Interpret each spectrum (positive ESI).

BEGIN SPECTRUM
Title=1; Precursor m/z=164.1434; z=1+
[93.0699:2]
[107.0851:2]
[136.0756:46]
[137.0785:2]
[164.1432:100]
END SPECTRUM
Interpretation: The ion is C11H18N+. RT = 2.8 min

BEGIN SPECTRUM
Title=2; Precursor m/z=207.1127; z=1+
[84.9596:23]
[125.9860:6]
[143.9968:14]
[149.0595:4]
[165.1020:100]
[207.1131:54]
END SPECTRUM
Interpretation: Probably not a sample metabolite as such: calcium adduct ion, CaC5H19N4O2+. RT = 2.9 min

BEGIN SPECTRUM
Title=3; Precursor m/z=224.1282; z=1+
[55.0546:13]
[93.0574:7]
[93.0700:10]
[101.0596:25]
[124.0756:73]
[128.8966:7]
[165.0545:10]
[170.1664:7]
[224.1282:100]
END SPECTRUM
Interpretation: Tentative composition C12H18NO3+. RT = 2.9 min.
Annotated peaks: 224.1282: C12H18NO3+ (precursor); 165.0545: C9H9O3+; 124.0756: C7H10NO+; 101.0596: C5H9O2+; 93.0700: C7H9+; 55.0546: C4H7+

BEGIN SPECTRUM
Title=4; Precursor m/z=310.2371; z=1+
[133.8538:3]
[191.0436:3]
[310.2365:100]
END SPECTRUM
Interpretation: Tentative composition C18H32NO3+. This scan alone may not settle the call. RT = 2.9 min

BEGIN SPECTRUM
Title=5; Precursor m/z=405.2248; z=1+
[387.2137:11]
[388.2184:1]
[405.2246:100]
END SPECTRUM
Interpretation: Likely formula C21H34O6 ([M+Na]+, ion C21H34NaO6+). RT = 2.9 min.
Possible structures for C21H34O6 [M+Na]+ (probability): Sarcostin, CC(O)C1(O)CCC2(O)C3(O)CC=C4CC(O)CCC4(C)C3CC(O)C12C 16%; CC(O)C1(O)CCC2(O)C3CC=C4CC(O)CCC4(C)C3C(O)C2(O)C1C 3%; something else 81%
Annotated peaks: 405.2246: C21H34NaO6+ (precursor); 387.2137: C21H32NaO5+

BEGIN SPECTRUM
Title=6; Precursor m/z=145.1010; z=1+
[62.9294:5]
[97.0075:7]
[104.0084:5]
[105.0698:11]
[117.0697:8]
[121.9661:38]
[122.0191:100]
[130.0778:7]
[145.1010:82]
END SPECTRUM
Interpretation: The ion is C11H13+. This scan alone may not settle the call. Much of the strong signal is not assigned to this ion. RT = 3.0 min

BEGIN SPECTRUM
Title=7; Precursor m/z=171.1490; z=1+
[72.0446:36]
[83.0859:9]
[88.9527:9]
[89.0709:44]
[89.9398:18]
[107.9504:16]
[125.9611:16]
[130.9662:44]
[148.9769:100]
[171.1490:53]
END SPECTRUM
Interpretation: Tentative composition C9H19N2O+. Much of the strong signal is not assigned to this ion. RT = 3.0 min

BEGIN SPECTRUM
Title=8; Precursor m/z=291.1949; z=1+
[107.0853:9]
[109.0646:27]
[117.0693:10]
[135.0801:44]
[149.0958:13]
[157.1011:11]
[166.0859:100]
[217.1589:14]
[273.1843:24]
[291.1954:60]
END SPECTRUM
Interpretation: The ion is C18H27O3+. RT = 3.1 min.
Annotated peaks: 291.1954: C18H27O3+ (precursor); 273.1843: C18H25O2+; 217.1589: C15H21O+; 157.1011: C12H13+; 149.0958: C10H13O+; 135.0801: C9H11O+; 117.0693: C9H9+; 109.0646: C7H9O+; 107.0853: C8H11+

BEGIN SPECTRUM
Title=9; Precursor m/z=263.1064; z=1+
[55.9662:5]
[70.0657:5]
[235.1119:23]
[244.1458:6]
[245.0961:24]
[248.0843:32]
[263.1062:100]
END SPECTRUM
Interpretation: Mass differences fit H2O to 245.0961, CO to 235.1119. Small ions: 70.0657 C4H8N+. No confident formula. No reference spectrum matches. RT = 3.1 min

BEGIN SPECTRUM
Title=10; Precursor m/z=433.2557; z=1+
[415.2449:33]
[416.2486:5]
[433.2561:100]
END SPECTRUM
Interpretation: Tentative composition C23H38NaO6+. RT = 3.1 min.
Annotated peaks: 433.2561: C23H38NaO6+ (precursor); 415.2449: C23H36NaO5+

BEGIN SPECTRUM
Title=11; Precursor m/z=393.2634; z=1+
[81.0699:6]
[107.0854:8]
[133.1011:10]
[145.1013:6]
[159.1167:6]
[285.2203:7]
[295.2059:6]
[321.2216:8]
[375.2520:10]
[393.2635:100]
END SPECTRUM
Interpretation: Tentative composition C23H37O5+. RT = 3.1 min.
Possible structures for C23H36O5 [M+H]+ (probability): CC1=C2C(O)C(=O)C3(C)C(C)CC4OCC4(C)C3C(C)C(O)(CC1O)C2(C)C 7%; CC1=C2C(O)C(=O)C3(C)C(O)CC4OCC4(C)C3C(C)C(O)(CC1C)C2(C)C 6%; CC1=C2C(C)C(=O)C3(C)C(C)CC4OCC4(O)C3C(O)C(O)(CC1C)C2(C)C 3%; CC1=C2C(C)C(=O)C3(C)C(O)CC4OCC4(C)C3C(C)C(O)(CC1O)C2(C)C 3%; something else 81%
Annotated peaks: 393.2635: C23H37O5+ (precursor); 375.2520: C23H35O4+; 321.2216: C23H29O+; 295.2059: C21H27O+; 285.2203: C20H29O+; 159.1167: C12H15+; 145.1013: C11H13+; 133.1011: C10H13+; 107.0854: C8H11+; 81.0699: C6H9+

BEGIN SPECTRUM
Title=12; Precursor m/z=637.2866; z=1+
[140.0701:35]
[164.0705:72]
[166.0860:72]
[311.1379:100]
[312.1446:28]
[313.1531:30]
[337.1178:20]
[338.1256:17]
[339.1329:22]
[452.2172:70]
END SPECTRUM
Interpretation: Tentative composition C33H41N4O9+. This scan alone may not settle the call. RT = 3.1 min.
Annotated peaks: 452.2172: C25H30N3O5+; 339.1329: C19H19N2O4+; 338.1256: C19H18N2O4+•; 337.1178: C19H17N2O4+; 313.1531: C18H21N2O3+; 312.1446: C15H22NO6+; 311.1379: C18H19N2O3+; 166.0860: C9H12NO2+; 164.0705: C9H10NO2+; 140.0701: C7H10NO2+

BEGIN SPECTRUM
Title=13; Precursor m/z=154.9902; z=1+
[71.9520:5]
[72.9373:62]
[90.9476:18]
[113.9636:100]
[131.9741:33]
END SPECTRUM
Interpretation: Reads as inorganic or metal-containing ion. RT = 3.2 min

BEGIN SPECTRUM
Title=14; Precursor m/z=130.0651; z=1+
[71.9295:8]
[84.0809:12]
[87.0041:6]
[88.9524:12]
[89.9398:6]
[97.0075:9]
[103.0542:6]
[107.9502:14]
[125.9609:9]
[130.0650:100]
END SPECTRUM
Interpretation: Tentative composition C9H8N+. This scan alone may not settle the call. RT = 3.2 min

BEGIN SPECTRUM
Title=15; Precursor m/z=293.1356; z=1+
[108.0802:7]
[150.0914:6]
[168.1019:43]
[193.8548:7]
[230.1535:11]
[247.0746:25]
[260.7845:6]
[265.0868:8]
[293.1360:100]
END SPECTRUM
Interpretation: Small ions: 150.0914 C9H12NO+, 108.0802 C7H10N+. No confident formula. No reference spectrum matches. RT = 3.2 min

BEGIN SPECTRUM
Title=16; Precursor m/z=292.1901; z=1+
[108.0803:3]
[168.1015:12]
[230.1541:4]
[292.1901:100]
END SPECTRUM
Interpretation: Tentative composition C17H26NO3+. RT = 3.2 min.
Annotated peaks: 292.1901: C17H26NO3+ (precursor); 230.1541: C15H20NO+; 168.1015: C9H14NO2+; 108.0803: C7H10N+

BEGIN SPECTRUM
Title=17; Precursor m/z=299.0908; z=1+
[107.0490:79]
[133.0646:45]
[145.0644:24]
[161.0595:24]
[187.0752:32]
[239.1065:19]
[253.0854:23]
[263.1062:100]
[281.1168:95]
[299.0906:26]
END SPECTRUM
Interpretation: Probably not a sample metabolite as such: calcium adduct ion, CaC14H20O3Na+. RT = 3.2 min

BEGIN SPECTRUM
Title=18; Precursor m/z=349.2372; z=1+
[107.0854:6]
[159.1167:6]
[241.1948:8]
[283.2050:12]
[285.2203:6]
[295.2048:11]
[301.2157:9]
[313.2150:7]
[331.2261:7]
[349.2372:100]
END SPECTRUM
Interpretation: Tentatively Alfadolone, CC12CC(=O)C3C(CCC4CC(O)CCC43C)C1CCC2C(=O)CO (C21H32O4, [M+H]+). Likely class: Steroids and steroid derivatives. RT = 3.3 min.
Possible structures for C21H32O4 [M+H]+ (probability): Alfadolone, CC12CC(=O)C3C(CCC4CC(O)CCC43C)C1CCC2C(=O)CO 61%; CC(=O)C1(O)CCC2C3CCC4CC(O)CCC4(C)C3C(=O)CC21C 7%; CC12CCCCC1CCC1C2C2CC3(C(O)O2)C(C(=O)CO)CCC13 5%; CC12CCC(O)CC1CCC1C2C(=O)CC2(C)C1CCC(=O)C2(C)O 4%; something else 23%
Annotated peaks: 349.2372: C21H33O4+ (precursor); 331.2261: C21H31O3+; 313.2150: C21H29O2+; 301.2157: C20H29O2+; 295.2048: C21H27O+; 285.2203: C20H29O+; 283.2050: C20H27O+; 241.1948: C18H25+; 159.1167: C12H15+; 107.0854: C8H11+

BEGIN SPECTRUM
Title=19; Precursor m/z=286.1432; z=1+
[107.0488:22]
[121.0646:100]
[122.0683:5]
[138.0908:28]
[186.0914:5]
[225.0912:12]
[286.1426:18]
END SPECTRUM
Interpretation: [M+H]+ of C17H19NO3, probably 3-(4-hydroxyphenyl)-N-[2-(4-hydroxyphenyl)ethyl]propanamide, O=C(CCc1ccc(O)cc1)NCCc1ccc(O)cc1. Likely class: Phenols. RT = 3.3 min.
Possible structures for C17H19NO3 [M+H]+ (probability): 3-(4-hydroxyphenyl)-N-[2-(4-hydroxyphenyl)ethyl]propanamide, O=C(CCc1ccc(O)cc1)NCCc1ccc(O)cc1 72%; something else 28%
Annotated peaks: 286.1426: C17H20NO3+ (precursor); 225.0912: C15H13O2+; 186.0914: C12H12NO+; 138.0908: C8H12NO+ (piece *NCCc1ccc(O)cc1); 121.0646: C8H9O+ (piece *CCc1ccc(O)cc1); 107.0488: C7H7O+ hydroxybenzyl

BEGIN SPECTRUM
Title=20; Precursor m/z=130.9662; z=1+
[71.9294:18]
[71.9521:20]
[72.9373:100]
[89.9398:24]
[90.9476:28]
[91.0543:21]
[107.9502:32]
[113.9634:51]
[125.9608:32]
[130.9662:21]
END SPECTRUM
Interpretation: Reads as inorganic or metal-containing ion. RT = 3.3 min

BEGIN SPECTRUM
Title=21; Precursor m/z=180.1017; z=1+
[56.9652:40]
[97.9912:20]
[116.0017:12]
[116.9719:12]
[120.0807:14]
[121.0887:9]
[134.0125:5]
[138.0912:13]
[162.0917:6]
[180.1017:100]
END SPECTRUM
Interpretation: The ion is C10H14NO2+. RT = 3.3 min

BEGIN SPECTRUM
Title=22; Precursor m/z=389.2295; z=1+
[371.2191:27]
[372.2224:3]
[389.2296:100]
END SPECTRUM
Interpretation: Tentatively Arbaprostil, CCCCCC(C)(O)C=CC1C(O)CC(=O)C1CC=CCCCC(=O)O (C21H34O5, [M+Na]+). Likely class: Fatty Acyls. RT = 3.4 min.
Possible structures for C21H34O5 [M+Na]+ (probability): Arbaprostil, CCCCCC(C)(O)C=CC1C(O)CC(=O)C1CC=CCCCC(=O)O 65%; Prostaglandin E2 methyl ester, CCCCCC(O)C=CC1C(O)CC(=O)C1CC=CCCCC(=O)OC 4%; CCCCCC(O)C=CC1C(CCCCCCC(=O)O)=C(C=O)CC1O 3%; something else 28%
Annotated peaks: 389.2296: C21H34NaO5+ (precursor); 371.2191: C21H32NaO4+

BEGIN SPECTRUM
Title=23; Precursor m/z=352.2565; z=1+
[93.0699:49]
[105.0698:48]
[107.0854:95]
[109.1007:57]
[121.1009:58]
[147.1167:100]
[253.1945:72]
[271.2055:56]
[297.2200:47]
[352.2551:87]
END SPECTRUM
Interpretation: Small ions: 147.1167 C11H15+, 121.1009 C9H13+, 109.1007 C8H13+, 107.0854 C8H11+, 105.0698 C8H9+, 93.0699 C7H9+. No confident formula. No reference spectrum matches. RT = 3.4 min

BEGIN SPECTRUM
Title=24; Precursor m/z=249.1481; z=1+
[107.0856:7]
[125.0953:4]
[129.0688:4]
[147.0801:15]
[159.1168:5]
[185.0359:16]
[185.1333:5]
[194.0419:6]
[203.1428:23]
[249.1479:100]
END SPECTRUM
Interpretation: Likely formula C15H20O3 ([M+H]+, ion C15H21O3+). RT = 3.4 min.
Possible structures for C15H20O3 [M+H]+ (probability): Quadrone, CC1(C)CC23C4COC(=O)C2CCC1C3CC4=O 7%; gamma-lactone-2-keto[5.5.5.5]fenestrane, CC1(C)CC2(C)CC(=O)C3OC(=O)C4CCC1C432 6%; Terrecyclic Acid, C=C1C(=O)CC2C3CCC(C(=O)O)C12CC3(C)C 4%; something else 83%
Annotated peaks: 249.1479: C15H21O3+ (precursor); 203.1428: C14H19O+; 159.1168: C12H15+; 147.0801: C10H11O+; 129.0688: C10H9+; 125.0953: C8H13O+; 107.0856: C8H11+

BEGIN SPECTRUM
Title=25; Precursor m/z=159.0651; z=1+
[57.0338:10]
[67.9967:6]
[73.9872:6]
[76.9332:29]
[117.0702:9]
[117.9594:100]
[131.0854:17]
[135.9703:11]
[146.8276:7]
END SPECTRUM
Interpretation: Reads as inorganic or metal-containing ion. RT = 3.4 min

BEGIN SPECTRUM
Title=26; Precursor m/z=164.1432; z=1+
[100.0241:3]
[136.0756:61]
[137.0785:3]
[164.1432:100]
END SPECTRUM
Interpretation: The ion is C11H18N+. RT = 3.5 min

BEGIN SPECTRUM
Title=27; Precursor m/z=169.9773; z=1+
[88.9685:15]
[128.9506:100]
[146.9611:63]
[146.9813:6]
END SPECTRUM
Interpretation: Reads as inorganic or metal-containing ion. RT = 3.5 min

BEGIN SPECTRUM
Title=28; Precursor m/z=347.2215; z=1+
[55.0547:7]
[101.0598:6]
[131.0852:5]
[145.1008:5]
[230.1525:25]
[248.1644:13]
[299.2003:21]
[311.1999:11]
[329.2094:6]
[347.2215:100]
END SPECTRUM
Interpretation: Tentative composition C21H31O4+. RT = 3.5 min.
Annotated peaks: 347.2215: C21H31O4+ (precursor); 329.2094: C21H29O3+; 311.1999: C21H27O2+; 299.2003: C20H27O2+; 145.1008: C11H13+; 131.0852: C10H11+; 101.0598: C5H9O2+; 55.0547: C4H7+

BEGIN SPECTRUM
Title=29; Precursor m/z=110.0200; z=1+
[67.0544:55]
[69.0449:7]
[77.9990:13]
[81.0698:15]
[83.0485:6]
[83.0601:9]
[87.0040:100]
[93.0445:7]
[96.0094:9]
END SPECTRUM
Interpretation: Probably not a sample metabolite as such: magnesium adduct ion, MgC2H4N3O+. This scan alone may not settle the call. RT = 3.5 min

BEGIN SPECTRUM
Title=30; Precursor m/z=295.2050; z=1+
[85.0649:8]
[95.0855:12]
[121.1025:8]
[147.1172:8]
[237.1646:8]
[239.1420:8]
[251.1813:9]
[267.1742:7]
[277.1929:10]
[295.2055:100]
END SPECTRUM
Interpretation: Tentative composition C21H27O+. RT = 3.6 min.
Possible structures (probability): dydrogesterone, CC(=O)C1CCC2C3C=CC4=CC(=O)CCC4(C)C3CCC12C as [M+H-H2O]+ 9%; C=C1C=C2C=CC3C(CCC4(C)C(=O)CCC34)C2C=C1CC as [M+H]+ 3%; something else 88%
Annotated peaks: 295.2055: C21H27O+ (precursor); 267.1742: C19H23O+; 239.1420: C17H19O+; 147.1172: C11H15+; 95.0855: C7H11+; 85.0649: C5H9O+

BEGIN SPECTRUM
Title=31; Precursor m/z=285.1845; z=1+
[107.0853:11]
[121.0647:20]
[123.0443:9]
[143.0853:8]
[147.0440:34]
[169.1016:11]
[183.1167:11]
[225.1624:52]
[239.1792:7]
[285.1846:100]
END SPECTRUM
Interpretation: The ion is C19H25O2+. RT = 3.6 min.
Annotated peaks: 285.1846: C19H25O2+ (precursor); 239.1792: C18H23+; 183.1167: C14H15+; 169.1016: C13H13+; 147.0440: C9H7O2+; 143.0853: C11H11+; 123.0443: C7H7O2+; 121.0647: C8H9O+; 107.0853: C8H11+

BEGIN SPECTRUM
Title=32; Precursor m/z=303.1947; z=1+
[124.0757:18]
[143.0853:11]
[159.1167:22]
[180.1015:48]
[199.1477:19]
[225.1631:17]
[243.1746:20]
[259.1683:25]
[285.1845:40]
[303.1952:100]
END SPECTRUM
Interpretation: Tentative composition C19H27O3+. This ion alone may not settle the call. RT = 3.6 min.
Annotated peaks: 303.1952: C19H27O3+ (precursor); 285.1845: C19H25O2+; 259.1683: C17H23O2+; 243.1746: C17H23O+; 225.1631: C17H21+; 199.1477: C15H19+; 159.1167: C12H15+; 143.0853: C11H11+

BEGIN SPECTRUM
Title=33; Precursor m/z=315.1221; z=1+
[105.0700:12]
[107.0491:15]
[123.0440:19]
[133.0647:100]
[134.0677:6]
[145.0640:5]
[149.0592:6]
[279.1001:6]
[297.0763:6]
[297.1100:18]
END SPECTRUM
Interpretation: [M+H]+ of C18H18O5; a weak lead is 6-Hydroxyenterolactone, O=C1OCC(Cc2cccc(O)c2)C1Cc1cc(O)ccc1O or something close to it. Likely class: Furanoid lignans. RT = 3.6 min.
Possible structures for C18H18O5 [M+H]+ (probability): 5-Hydroxyenterolactone, O=C1OCC(Cc2cccc(O)c2)C1Cc1cc(O)cc(O)c1 26%; 4'-Hydroxyenterolactone, O=C1OCC(Cc2ccc(O)c(O)c2)C1Cc1cccc(O)c1 10%; 4-Hydroxyenterolactone, O=C1OCC(Cc2cccc(O)c2)C1Cc1ccc(O)c(O)c1 8%; 6'-Hydroxyenterolactone, O=C1OCC(Cc2cc(O)ccc2O)C1Cc1cccc(O)c1 4%; 6-Hydroxyenterolactone, O=C1OCC(Cc2cccc(O)c2)C1Cc1cc(O)ccc1O 4%; something else 48%
Annotated peaks: 279.1001: C18H15O3+; 149.0592: C9H9O2+; 145.0640: C10H9O+; 133.0647: C9H9O+; 123.0440: C7H7O2+; 107.0491: C7H7O+; 105.0700: C8H9+

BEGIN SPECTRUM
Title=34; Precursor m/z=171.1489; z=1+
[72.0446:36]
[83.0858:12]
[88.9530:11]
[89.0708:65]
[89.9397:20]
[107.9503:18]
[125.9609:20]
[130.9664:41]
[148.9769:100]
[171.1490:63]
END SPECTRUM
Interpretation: Tentative composition C9H19N2O+. RT = 3.6 min

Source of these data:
Source: Rattus norvegicus
Instrument: Q Exactive
Method: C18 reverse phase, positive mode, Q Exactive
Setting: site MI
Extract: 50% MeOH
Material: cecum
Study: CMI - SEED - Cecum Metabolomics
Tags: rat, cecum, SEED, CMI
MassIVE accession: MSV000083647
